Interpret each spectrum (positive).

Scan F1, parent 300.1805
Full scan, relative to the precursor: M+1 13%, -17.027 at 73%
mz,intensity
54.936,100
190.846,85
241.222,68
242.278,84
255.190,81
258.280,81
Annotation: Best ion formula, uncertain: C15H26NO5+. This ion alone may not settle the call. Much of the strong signal is not assigned to this ion. Retention time: 13.6 min. Collision energy 30.

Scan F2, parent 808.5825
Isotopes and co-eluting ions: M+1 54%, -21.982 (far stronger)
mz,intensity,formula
86.096,19,C5H12N+
146.982,100,C2H5NaO4P+
184.073,35,
389.038,6,
603.536,36,C42H69NO+•
625.517,70,
626.525,7,
637.528,7,C37H75NaO4P+ (C7H9NO4 lost)
708.757,5,
749.507,39,C41H75NaO8P+ (C3H9N lost)
808.580,26,C44H84NNaO8P+ precursor
Annotation: Likely formula C44H84NO8P ([M+Na]+, ion C44H84NNaO8P+). Retention time: 13.6 min. Collision energy 30.

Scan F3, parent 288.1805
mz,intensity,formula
61.929,12,
88.076,42,C4H10NO+
88.112,13,C5H14N+
106.086,100,C4H12NO2+ (C10H14O3 lost)
116.091,11,
227.201,15,
Annotation: Ion formula C14H26NO5+; adduct and structure open. This scan alone may not settle the call. The spectrum may be mixed. Retention time: 13.6 min. Collision energy 30.

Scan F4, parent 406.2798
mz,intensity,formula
88.112,100,C5H14N+
99.044,35,C5H7O2+
111.081,31,C7H11O+
127.036,40,
198.825,32,
233.859,40,
Annotation: Best ion formula, uncertain: C20H40NO7+. This scan alone may not settle the call. The spectrum may be mixed. Retention time: 13.6 min. Collision energy 30.

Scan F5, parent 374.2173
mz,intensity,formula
59.061,36,
74.096,44,C4H12N+
88.112,100,C5H14N+
108.076,27,
Annotation: Best ion formula, uncertain: C18H32NO7+. This scan alone may not settle the call. The spectrum may be mixed. Retention time: 13.6 min. Collision energy 30.

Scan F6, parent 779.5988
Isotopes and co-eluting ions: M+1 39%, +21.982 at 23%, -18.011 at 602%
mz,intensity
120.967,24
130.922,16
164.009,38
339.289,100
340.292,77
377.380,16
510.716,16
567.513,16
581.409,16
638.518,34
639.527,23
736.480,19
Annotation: Best ion formula, uncertain: C42H85NO9P+. The selected precursor is its M+1 isotope peak. Retention time: 13.6 min. Collision energy 30.

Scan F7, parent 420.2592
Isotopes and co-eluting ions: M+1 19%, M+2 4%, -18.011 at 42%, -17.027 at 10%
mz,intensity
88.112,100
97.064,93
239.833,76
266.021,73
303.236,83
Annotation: Best ion formula, uncertain: C20H38NO8+. This scan alone may not settle the call. Retention time: 13.6 min. Collision energy 30.

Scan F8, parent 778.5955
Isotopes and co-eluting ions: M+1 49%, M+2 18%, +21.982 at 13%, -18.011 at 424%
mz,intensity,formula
95.855,4,
120.966,12,
164.008,19,
339.289,100,C21H39O3+
340.292,4,
455.448,4,
586.677,4,
615.536,8,
637.524,24,
638.503,5,
647.400,4,
735.488,6,
Annotation: Best ion formula, uncertain: C42H85NO9P+. Retention time: 13.6 min. Collision energy 30.

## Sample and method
Sample origin: Caenorhabditis elegans
Acquired on: Thermo Orbitrap ID-X Tribrid
Method: positive mode lipidomics, C18
Medium: NGM plates with OP50, 51 mM NaCl
Material: whole worms (day 1 adults)
Time: day 1 adult
Genotype: osm-8(dr170) mutant
This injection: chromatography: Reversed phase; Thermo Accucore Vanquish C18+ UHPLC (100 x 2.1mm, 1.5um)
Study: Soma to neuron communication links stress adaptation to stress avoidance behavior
